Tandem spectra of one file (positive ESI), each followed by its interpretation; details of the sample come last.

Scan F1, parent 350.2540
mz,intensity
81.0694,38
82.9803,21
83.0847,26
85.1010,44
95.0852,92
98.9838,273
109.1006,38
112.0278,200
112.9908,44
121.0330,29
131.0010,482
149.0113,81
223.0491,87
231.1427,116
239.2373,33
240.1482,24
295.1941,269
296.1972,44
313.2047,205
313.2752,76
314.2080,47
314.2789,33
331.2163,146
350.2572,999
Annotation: Small ions: 109.1006 C8H13+, 95.0852 C7H11+, 85.1010 C6H13+, 83.0847 C6H11+, 81.0694 C6H9+. Eluted at 14.7 min.

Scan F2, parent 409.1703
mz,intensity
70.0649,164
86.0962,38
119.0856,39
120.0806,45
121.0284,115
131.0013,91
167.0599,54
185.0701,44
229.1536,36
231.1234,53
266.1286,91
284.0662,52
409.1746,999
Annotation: Best ion formula, uncertain: C21H26N2NaO5+. This ion alone may not settle the call. Eluted at 9.9 min.
Peaks: 409.1746: C21H26N2NaO5+ (precursor); 231.1234: C11H19O5+; 229.1536: C11H21N2O3+; 185.0701: C11H9N2O+; 167.0599: C11H7N2+; 121.0284: C7H5O2+; 120.0806: C8H10N+; 119.0856: C9H11+; 86.0962: C5H12N+; 70.0649: C4H8N+

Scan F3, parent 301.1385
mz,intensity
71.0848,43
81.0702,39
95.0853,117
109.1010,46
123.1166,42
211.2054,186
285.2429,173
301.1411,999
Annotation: Best ion formula, uncertain: C16H22NaO4+. Eluted at 13.0 min.

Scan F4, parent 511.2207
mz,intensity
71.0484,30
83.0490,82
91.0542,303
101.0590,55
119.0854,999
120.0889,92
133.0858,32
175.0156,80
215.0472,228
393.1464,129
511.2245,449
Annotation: Best ion formula, uncertain: C29H36O6P+. Eluted at 11.6 min.
Peaks: 511.2245: C29H36O6P+ (precursor); 215.0472: C9H12O4P+; 175.0156: C6H8O4P+; 119.0854: C9H11+; 101.0590: C5H9O2+; 91.0542: C7H7+; 83.0490: C5H7O+
Chance of each structure for C29H35O6P [M+H]+: CC(C)(c1ccccc1)c1ccc(OP2(=O)OCC(CO)(CO)CO2)c(C(C)(C)c2ccccc2)c1 (in silico) 0.10; other 0.90

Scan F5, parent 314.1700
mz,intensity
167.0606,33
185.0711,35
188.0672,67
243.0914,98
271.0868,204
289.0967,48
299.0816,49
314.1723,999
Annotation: The ion is C17H25NNaO3+. This ion alone may not settle the call. Eluted at 9.7 min.

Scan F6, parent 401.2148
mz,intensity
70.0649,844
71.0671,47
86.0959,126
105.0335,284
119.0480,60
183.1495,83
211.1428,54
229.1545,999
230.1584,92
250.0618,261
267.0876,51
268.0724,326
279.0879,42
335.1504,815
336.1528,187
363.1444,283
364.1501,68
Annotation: Ranked ion formulas (unconfirmed): C21H29N4O4+, score 0.38. Small ions: 86.0959 C5H12N+, 70.0649 C4H8N+. Commonly read as 70.0649 (proline immonium), though other structures fit. Eluted at 10.5 min.

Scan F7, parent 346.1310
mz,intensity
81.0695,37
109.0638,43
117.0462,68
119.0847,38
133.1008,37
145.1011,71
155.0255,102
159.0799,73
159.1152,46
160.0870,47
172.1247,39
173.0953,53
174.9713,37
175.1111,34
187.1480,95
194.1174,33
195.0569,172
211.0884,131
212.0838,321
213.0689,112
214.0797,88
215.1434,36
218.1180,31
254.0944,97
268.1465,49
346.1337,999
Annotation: Likely calcium adduct ion: CaC14H27N2O3Cl+. Eluted at 10.4 min.

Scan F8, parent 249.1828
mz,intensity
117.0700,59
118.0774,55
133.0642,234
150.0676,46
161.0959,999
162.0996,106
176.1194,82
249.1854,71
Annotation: C16H25O2+; most likely C16H24O2 as [M+H]+. No structure assigned. Class: Organooxygen compounds. Eluted at 11.3 min.
Peaks: 249.1854: C16H25O2+ (precursor); 161.0959: C11H13O+ (C5H12O lost); 133.0642: C9H9O+; 117.0700: C9H9+

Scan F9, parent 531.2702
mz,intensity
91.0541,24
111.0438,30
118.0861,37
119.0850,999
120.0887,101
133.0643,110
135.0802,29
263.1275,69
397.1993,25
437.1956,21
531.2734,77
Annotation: Ranked ion formulas (unconfirmed): C25H43N2O8S+, score 0.17. Small ions: 119.0850 C9H11+. Eluted at 10.1 min.

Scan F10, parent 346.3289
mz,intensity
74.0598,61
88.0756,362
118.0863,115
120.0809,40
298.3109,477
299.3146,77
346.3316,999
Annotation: [M+H]+ of C20H43NO3; a weak lead is N,N-bis(2-hydroxyethyl)hexadecan-1-amine oxide, CCCCCCCCCCCCCCCC[N+]([O-])(CCO)CCO or something close to it. Class: Organonitrogen compounds. Eluted at 12.2 min.
Peaks: 346.3316: C20H44NO3+ (precursor); 298.3109: C19H40NO+ (CH4O2 lost); 118.0863: C5H12NO2+; 88.0756: C4H10NO+; 74.0598: C3H8NO+
Chance of each structure for C20H43NO3 [M+H]+: N,N-bis(2-hydroxyethyl)hexadecan-1-amine oxide, CCCCCCCCCCCCCCCC[N+]([O-])(CCO)CCO 0.57; other 0.43

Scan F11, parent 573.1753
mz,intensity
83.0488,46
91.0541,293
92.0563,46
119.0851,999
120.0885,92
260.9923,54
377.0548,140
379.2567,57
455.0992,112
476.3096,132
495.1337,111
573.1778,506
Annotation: Precursor loses C6H6 to 495.1337. Small ions: 119.0851 C9H11+, 91.0541 C7H7+. Commonly read as 91.0541 (benzyl or tropylium), though other structures fit. Eluted at 10.2 min.

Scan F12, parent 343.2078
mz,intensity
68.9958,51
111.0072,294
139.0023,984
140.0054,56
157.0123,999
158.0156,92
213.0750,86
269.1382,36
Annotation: [M+H]+ of C18H30O6; a weak lead is tributyl (Z)-prop-1-ene-1,2,3-tricarboxylate, CCCCOC(=O)C=C(CC(=O)OCCCC)C(=O)OCCCC or something close to it. Class: Carboxylic acids and derivatives. Eluted at 14.4 min.
Peaks: 213.0750: C10H13O5+; 157.0123: C6H5O5+; 111.0072: C5H3O3+

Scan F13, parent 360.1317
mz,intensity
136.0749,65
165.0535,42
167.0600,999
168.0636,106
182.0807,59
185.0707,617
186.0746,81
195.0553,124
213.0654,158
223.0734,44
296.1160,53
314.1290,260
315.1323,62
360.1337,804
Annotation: [M+H]+ of C21H17N3O3; best candidate, uncertain: O=C(NC(Cc1ccccc1)C(=O)O)c1nccc2c1[nH]c1ccccc12. Class: Carboxylic acids and derivatives. Eluted at 10.3 min.
Peaks: 360.1337: C21H18N3O3+ (precursor); 314.1290: C20H16N3O+ (CH2O2 lost); 213.0654: C12H9N2O2+; 195.0553: C12H7N2O+; 185.0707: C11H9N2O+; 182.0807: C9H12NO3+; 167.0600: C11H7N2+; 165.0535: C9H9O3+; 136.0749: C8H10NO+
Chance of each structure for C21H17N3O3 [M+H]+: O=C(NC(Cc1ccccc1)C(=O)O)c1nccc2c1[nH]c1ccccc12 0.61; O=C(NC(Cc1ccccc1)C(=O)O)c1cc2c(cn1)[nH]c1ccccc12 0.06; other 0.33

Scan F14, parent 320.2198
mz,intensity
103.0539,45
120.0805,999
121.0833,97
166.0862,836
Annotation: [M+H]+ of C19H29NO3, probably Phe-C10:0, CCCCCCCCCC(=O)NC(Cc1ccccc1)C(=O)O. Class: Carboxylic acids and derivatives. Eluted at 11.5 min.
Peaks: 166.0862: C9H12NO2+ from *NC(Cc1ccccc1)C(=O)O; 120.0805: C8H10N+ phenylalanine immonium; 103.0539: C8H7+
Chance of each structure for C19H29NO3 [M+H]+: Phe-C10:0, CCCCCCCCCC(=O)NC(Cc1ccccc1)C(=O)O 0.78; other 0.22

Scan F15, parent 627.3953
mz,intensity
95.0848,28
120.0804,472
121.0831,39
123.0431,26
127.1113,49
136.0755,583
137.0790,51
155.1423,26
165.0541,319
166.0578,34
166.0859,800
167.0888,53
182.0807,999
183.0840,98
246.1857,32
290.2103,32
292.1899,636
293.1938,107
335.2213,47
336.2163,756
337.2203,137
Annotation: Best ion formula, uncertain: C36H55N2O7+. Eluted at 9.7 min.
Peaks: 336.2163: C19H30NO4+; 335.2213: C20H31O4+; 292.1899: C17H26NO3+; 182.0807: C9H12NO3+; 166.0859: C9H12NO2+; 165.0541: C9H9O3+; 136.0755: C8H10NO+; 127.1113: C8H15O+; 120.0804: C8H10N+

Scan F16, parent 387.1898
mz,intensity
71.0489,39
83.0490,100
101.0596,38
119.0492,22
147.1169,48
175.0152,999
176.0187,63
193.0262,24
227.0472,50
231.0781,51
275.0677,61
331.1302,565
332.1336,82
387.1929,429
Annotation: Best ion formula, uncertain: C21H27N2O5+. This scan alone may not settle the call. Eluted at 10.0 min.

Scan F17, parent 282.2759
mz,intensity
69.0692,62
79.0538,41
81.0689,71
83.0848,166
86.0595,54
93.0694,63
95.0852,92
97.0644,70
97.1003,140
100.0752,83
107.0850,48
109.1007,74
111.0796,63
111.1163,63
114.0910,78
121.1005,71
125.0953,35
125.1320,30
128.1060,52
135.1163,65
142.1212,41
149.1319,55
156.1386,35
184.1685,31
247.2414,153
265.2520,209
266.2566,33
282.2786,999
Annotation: C18H36NO+; most likely C18H35NO as [M+H]+. No structure assigned. Class: Fatty Acyls. Eluted at 14.8 min.
Peaks: 282.2786: C18H36NO+ (precursor); 265.2520: C18H33O+ (NH3 lost); 247.2414: C18H31+ (H2O + NH3 lost); 184.1685: C11H22NO+ (C7H14 lost); 156.1386: C9H18NO+; 149.1319: C11H17+; 135.1163: C10H15+; 128.1060: C7H14NO+; 125.1320: C9H17+; 125.0953: C8H13O+; 121.1005: C9H13+; 114.0910: C6H12NO+; 111.1163: C8H15+; 111.0796: C7H11O+; 109.1007: C8H13+; 107.0850: C8H11+; 100.0752: C5H10NO+; 97.1003: C7H13+; 97.0644: C6H9O+; 95.0852: C7H11+; 93.0694: C7H9+; 86.0595: C4H8NO+; 83.0848: C6H11+; 81.0689: C6H9+; 79.0538: C6H7+; 69.0692: C5H9+

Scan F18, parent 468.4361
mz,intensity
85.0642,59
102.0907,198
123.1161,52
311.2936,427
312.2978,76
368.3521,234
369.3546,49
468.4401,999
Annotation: [M+H]+ of C29H57NO3; a weak lead is CCCCCCCCCCCCCCCCCC(=O)OCCN1C(C)(C)CC(O)CC1(C)C or something close to it. Class: Fatty Acyls. Eluted at 15.0 min.
Peaks: 468.4401: C29H58NO3+ (precursor); 368.3521: C23H46NO2+; 311.2936: C20H39O2+; 123.1161: C9H15+; 102.0907: C5H12NO+; 85.0642: C5H9O+
Chance of each structure for C29H57NO3 [M+H]+: CCCCCCCCCCCCCCCCCC(=O)OCCN1C(C)(C)CC(O)CC1(C)C 0.60; other 0.40

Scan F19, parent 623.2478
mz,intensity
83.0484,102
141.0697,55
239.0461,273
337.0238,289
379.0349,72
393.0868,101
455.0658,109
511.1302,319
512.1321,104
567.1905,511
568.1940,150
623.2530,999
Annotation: Precursor loses C4H8 to 567.1905. Small ions: 141.0697 C11H9+. Eluted at 13.6 min.

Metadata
MS platform: impact
Preparation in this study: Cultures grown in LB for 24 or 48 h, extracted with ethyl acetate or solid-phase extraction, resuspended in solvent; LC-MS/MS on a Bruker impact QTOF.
Medium: LB
Treatment: untreated control
Run type: medium control
Time: 48 h
Extract: ethyl acetate
Dataset: Burkholderia trimethoprim LB
MassIVE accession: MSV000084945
